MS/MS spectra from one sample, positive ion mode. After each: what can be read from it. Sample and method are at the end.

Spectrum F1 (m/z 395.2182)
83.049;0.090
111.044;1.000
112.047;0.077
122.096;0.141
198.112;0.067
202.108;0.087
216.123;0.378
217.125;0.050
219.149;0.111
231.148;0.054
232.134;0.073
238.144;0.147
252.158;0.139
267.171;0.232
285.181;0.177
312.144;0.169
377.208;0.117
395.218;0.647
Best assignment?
Neutral losses: H2O to 377.208. Main product ions: 216.123 C10H18NO4+, 111.044 C6H7O2+. Ion C20H31N2O6+, likely [M+H]+ of C20H30N2O6; structure open. Estimated probability 0.90. Elutes at 174 s.

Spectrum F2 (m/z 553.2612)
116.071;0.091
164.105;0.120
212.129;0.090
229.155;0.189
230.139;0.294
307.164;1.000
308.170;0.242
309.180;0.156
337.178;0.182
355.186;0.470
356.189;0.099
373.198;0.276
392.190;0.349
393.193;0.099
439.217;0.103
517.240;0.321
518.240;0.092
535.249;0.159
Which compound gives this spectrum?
Neutral losses: H2O to 535.249, 2 H2O to 517.240, C6H12O6 to 373.198, C12H20O10 to 229.155. Fragments: 517.240 C23H37N2O11+, 392.190 C17H30NO9+, 230.139 C11H20NO4+, 229.155 C11H21N2O3+. Best ion formula, uncertain: C23H41N2O13+. Estimated probability 0.52. Elutes at 69 s.

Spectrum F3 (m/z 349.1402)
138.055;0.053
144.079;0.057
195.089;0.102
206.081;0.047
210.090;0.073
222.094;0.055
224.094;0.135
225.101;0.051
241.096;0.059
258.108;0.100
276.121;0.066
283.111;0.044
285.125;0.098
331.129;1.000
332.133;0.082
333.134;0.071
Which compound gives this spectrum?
Neutral losses: H2O to 331.129. Candidate ion formulas, none certain: C17H21N2O6+, score 0.62. If right, neutral C17H20N2O6, [M+H]+. If C17H21N2O6+: fragments: 331.129 C17H19N2O5+, 276.121 C15H18NO4+, 241.096 C14H13N2O2+, 210.090 C14H12NO+, 144.079 C10H10N+, 138.055 C7H8NO2+. Elutes at 85 s.

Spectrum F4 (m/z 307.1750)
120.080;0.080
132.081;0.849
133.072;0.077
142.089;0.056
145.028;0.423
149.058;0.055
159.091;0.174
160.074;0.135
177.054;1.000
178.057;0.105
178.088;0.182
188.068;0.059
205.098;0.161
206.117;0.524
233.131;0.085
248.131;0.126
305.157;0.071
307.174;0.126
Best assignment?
Tentatively Feruloyl agmatine, COc1cc(C=CC(=O)NCCCCNC(=N)N)ccc1O (C15H22N4O3, [M+H]+). A better scan would help confirm this. Estimated probability 0.50. Elutes at 124 s.
Chance of each structure for C15H22N4O3 [M+H]+: Feruloyl agmatine, COc1cc(C=CC(=O)NCCCCNC(=N)N)ccc1O 0.50; something else 0.50

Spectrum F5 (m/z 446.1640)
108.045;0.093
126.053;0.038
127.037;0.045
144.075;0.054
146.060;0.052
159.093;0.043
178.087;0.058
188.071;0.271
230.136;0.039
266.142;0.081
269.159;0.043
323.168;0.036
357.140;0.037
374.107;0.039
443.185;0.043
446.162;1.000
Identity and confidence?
Ion C17H29NNaO11+, likely [M+Na]+ of C17H29NO11; structure open. A better scan would help confirm this. Estimated probability 0.78. Elutes at 56 s.
Chance of each structure for C17H29NO11 [M+Na]+: Neolinustatin, CCC(C)(C#N)OC1OC(COC2OC(CO)C(O)C(O)C2O)C(O)C(O)C1O 0.26; CCC(C)(C#N)OC1OC(C(O)C2OC(CO)C(O)C(O)C2O)C(O)C(O)C1O 0.05; something else 0.69

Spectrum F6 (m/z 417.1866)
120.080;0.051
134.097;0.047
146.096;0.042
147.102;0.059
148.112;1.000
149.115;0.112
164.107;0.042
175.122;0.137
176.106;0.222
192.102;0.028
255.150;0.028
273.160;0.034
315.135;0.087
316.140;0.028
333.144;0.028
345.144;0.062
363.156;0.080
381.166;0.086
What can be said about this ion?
Small ions: 148.112 C10H14N+, 120.080 C8H10N+. Candidate ion formulas, none certain: C18H29N2O9+, score 0.31. Elutes at 47 s.

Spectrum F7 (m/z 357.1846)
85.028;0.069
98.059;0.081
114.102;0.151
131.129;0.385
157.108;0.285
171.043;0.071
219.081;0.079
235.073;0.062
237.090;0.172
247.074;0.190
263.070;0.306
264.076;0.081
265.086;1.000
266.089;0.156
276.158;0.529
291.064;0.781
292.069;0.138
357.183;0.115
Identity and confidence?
Small ions: 131.129 C5H15N4+, 85.028 C4H5O2+. Elutes at 183 s.

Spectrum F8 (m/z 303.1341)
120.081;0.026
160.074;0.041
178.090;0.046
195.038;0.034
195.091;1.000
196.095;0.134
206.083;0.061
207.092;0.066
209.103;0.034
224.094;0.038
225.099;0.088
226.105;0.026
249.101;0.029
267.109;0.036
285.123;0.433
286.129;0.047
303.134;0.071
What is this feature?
Neutral losses: H2O to 285.123. Main product ions: 285.123 C16H17N2O3+, 207.092 C14H11N2+, 195.091 C13H11N2+, 160.074 C10H10NO+. Tentatively Aspergillspin B, OCC(O)C(O)CC(O)c1nccc2c1[nH]c1ccccc12 (C16H18N2O4, [M+H]+). Likely class: Harmala alkaloids. Estimated probability 0.62. Elutes at 164 s.
Chance of each structure for C16H18N2O4 [M+H]+: Aspergillspin B, OCC(O)C(O)CC(O)c1nccc2c1[nH]c1ccccc12 0.62; something else 0.38

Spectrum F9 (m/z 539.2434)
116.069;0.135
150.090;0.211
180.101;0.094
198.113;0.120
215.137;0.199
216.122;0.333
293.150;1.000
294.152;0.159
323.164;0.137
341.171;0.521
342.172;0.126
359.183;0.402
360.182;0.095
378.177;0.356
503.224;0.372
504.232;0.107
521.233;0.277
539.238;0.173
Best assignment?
Neutral losses: H2O to 521.233, C12H20O10 to 215.137. Fragments: 521.233 C22H37N2O12+, 503.224 C22H35N2O11+, 216.122 C10H18NO4+, 215.137 C10H19N2O3+, 150.090 C9H12NO+, 116.069 C5H10NO2+. Ion C22H39N2O13+, likely [M+H]+ of C22H38N2O13; structure open. Estimated probability 0.87. Elutes at 44 s.

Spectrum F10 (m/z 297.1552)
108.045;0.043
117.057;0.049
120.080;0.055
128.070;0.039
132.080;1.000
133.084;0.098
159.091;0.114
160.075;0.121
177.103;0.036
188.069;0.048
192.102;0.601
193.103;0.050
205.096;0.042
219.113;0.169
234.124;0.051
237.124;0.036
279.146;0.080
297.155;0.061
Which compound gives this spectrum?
Assigned ions: 219.113 C12H15N2O2+, 192.102 C11H14NO2+, 160.075 C10H10NO+, 132.080 C9H10N+. Best ion formula, uncertain: C13H21N4O4+. Estimated probability 0.58. Elutes at 53 s.
Chance of each structure for C13H20N4O4 [M+H]+: COC(=O)C(CCCNC(=N)N)n1c(C=O)ccc1CO (in silico) 0.15; something else 0.85

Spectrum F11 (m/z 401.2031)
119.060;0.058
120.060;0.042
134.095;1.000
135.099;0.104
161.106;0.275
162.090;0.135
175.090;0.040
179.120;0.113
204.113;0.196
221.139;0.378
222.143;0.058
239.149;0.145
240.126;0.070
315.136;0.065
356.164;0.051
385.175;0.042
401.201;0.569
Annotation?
Neutral losses: C6H10O5 to 239.149, C6H12O6 to 221.139. Small ions: 119.060 C7H7N2+. Elutes at 75 s.

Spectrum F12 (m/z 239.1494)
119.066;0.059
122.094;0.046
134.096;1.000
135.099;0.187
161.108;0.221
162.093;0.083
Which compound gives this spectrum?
Best ion formula, uncertain: C11H19N4O2+. A better scan would help confirm this. Estimated probability 0.87. Elutes at 70 s.

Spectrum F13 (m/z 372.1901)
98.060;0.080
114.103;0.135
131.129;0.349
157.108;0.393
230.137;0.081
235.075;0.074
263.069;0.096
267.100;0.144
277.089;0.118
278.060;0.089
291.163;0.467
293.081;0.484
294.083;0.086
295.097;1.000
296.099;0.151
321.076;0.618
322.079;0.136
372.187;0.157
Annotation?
Small ions: 131.129 C5H15N4+. Elutes at 178 s.

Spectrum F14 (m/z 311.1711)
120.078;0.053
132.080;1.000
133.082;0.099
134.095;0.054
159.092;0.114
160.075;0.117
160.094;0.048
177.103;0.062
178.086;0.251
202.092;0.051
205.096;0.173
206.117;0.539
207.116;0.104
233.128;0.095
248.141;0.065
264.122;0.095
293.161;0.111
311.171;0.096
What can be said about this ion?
Neutral losses: H2O to 293.161. Candidate ion formulas, none certain: C14H23N4O4+, score 0.71. If right, neutral C14H22N4O4, [M+H]+. If C14H23N4O4+: main product ions: 206.117 C12H16NO2+, 205.096 C11H13N2O2+, 178.086 C10H12NO2+, 160.075 C10H10NO+, 159.092 C10H11N2+, 132.080 C9H10N+. Elutes at 122 s.

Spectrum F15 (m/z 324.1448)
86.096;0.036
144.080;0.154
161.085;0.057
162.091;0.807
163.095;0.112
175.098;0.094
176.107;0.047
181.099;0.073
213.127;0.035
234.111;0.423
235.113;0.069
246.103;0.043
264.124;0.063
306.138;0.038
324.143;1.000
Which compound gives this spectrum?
Neutral losses: C6H10O5 to 162.091, C6H12O6 to 144.080. Best ion formula, uncertain: C16H22NO6+. Another ion of the same compound would help confirm this. Estimated probability 0.71. Elutes at 68 s.

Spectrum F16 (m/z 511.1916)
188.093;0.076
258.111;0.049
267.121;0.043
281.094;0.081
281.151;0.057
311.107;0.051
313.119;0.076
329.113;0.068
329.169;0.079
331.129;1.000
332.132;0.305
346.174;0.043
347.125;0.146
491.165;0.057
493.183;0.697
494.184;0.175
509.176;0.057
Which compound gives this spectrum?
Neutral losses: C6H12O6 to 331.129. Candidate ion formulas, none certain: C23H31N2O11+, score 0.45. Elutes at 157 s.

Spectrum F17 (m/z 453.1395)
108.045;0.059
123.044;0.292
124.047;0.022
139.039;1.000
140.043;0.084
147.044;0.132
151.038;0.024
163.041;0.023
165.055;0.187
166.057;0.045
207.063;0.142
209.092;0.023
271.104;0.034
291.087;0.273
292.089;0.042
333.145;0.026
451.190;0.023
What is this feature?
Neutral losses: C6H10O5 to 291.087. Main product ions: 291.087 C15H15O6+, 165.055 C9H9O3+, 139.039 C7H7O3+, 123.044 C7H7O2+. Tentatively Catechin 7-O-glucopyranoside, OCC1OC(Oc2cc(O)c3c(c2)OC(c2ccc(O)c(O)c2)C(O)C3)C(O)C(O)C1O or a related isomer (C21H24O11, [M+H]+). Likely class: Flavonoids. Estimated probability 0.53. Elutes at 51 s.
Chance of each structure for C21H24O11 [M+H]+: Catechin 7-O-glucopyranoside, OCC1OC(Oc2cc(O)c3c(c2)OC(c2ccc(O)c(O)c2)C(O)C3)C(O)C(O)C1O 0.47; Catechin-5-O-glucoside, OCC1OC(Oc2cc(O)cc3c2CC(O)C(c2ccc(O)c(O)c2)O3)C(O)C(O)C1O 0.17; Catechin 4'-O-glucopyranoside, OCC1OC(Oc2ccc(C3Oc4cc(O)cc(O)c4CC3O)cc2O)C(O)C(O)C1O 0.07; Catechin 3'-glucoside, OCC1OC(Oc2cc(C3Oc4cc(O)cc(O)c4CC3O)ccc2O)C(O)C(O)C1O 0.05; something else 0.24

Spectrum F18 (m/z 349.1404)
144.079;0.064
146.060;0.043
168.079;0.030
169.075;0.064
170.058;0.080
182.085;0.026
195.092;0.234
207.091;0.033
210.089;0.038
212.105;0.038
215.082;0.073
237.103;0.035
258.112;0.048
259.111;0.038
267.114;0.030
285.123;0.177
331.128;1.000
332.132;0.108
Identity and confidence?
Neutral losses: H2O to 331.128, CH2O2 + H2O to 285.123. Best ion formula, uncertain: C17H21N2O6+. A better scan would help confirm this. Estimated probability 0.69. Elutes at 183 s.

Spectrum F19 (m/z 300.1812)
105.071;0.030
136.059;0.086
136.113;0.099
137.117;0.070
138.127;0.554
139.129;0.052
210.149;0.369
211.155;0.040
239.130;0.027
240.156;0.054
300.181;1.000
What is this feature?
Neutral losses: C6H10O5 to 138.127. Small ions: 138.127 C9H16N+. Candidate ion formulas, none certain: C15H26NO5+, score 0.47. Elutes at 76 s.

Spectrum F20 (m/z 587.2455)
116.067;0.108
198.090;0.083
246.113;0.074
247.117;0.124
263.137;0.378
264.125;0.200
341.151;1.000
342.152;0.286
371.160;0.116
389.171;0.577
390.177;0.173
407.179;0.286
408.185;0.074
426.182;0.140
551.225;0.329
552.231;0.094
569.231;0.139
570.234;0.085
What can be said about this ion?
Neutral losses: H2O to 569.231, 2 H2O to 551.225, C6H12O6 to 407.179, C12H20O10 to 263.137. Fragment formulas: 569.231 C26H37N2O12+, 551.225 C26H35N2O11+, 407.179 C20H27N2O7+, 263.137 C14H19N2O3+, 247.117 C11H19O6+, 198.090 C13H12NO+. Best ion formula, uncertain: C26H39N2O13+. Estimated probability 0.61. Elutes at 185 s.

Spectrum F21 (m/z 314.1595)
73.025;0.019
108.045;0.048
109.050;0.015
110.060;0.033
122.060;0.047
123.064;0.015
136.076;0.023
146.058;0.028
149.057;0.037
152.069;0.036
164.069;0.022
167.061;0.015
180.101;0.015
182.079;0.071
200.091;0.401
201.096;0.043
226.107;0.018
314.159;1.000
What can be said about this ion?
Candidate ion formulas, none certain: C15H24NO6+, score 0.90. If right, neutral C15H23NO6, [M+H]+. If C15H24NO6+: main product ions: 200.091 C9H14NO4+, 122.060 C7H8NO+, 108.045 C6H6NO+. Elutes at 75 s.

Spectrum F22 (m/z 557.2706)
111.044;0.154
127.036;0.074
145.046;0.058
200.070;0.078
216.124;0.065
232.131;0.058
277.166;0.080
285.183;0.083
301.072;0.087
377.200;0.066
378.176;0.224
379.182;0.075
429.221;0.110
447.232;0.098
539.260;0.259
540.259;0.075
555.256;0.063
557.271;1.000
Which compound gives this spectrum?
Neutral losses: H2O to 539.260. Best ion formula, uncertain: C27H37N6O7+. Another ion of the same compound would help confirm this. Estimated probability 0.50. Elutes at 177 s.

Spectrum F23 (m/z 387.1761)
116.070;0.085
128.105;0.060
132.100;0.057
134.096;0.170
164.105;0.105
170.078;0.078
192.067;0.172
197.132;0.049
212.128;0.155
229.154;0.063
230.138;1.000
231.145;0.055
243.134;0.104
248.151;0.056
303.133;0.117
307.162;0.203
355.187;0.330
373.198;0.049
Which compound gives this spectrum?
Small ions: 134.096 C9H12N+, 116.070 C5H10NO2+. Elutes at 79 s.

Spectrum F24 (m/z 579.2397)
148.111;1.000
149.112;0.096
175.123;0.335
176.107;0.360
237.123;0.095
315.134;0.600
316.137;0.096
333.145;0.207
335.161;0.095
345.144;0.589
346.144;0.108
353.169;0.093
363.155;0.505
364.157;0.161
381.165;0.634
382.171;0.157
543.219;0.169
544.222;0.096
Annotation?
Neutral losses: 2 H2O to 543.219. Small ions: 148.111 C10H14N+. Elutes at 46 s.

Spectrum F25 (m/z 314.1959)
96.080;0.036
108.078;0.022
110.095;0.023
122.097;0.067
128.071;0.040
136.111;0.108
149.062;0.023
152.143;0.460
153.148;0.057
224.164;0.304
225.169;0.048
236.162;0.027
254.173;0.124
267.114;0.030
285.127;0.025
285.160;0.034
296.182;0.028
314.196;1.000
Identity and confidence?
Neutral losses: C2H4O2 to 254.173, C6H10O5 to 152.143. Candidate ion formulas, none certain: C16H28NO5+, score 0.91. If right, neutral C16H27NO5, [M+H]+. If C16H28NO5+: peaks explained: 254.173 C14H24NO3+, 224.164 C13H22NO2+, 152.143 C10H18N+, 136.111 C9H14N+. Elutes at 178 s.

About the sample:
Source given for the study: food metagenome
MS platform: maXis
Setting: solid material, frozen
Material: Grain_mixture_only_brewing
Food category: food_source_plant
Method: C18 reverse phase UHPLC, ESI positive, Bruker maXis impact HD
Extract: ethanol-water (19:1)
Dataset: GFOP - Food - Beverage - Data set 1
Keywords: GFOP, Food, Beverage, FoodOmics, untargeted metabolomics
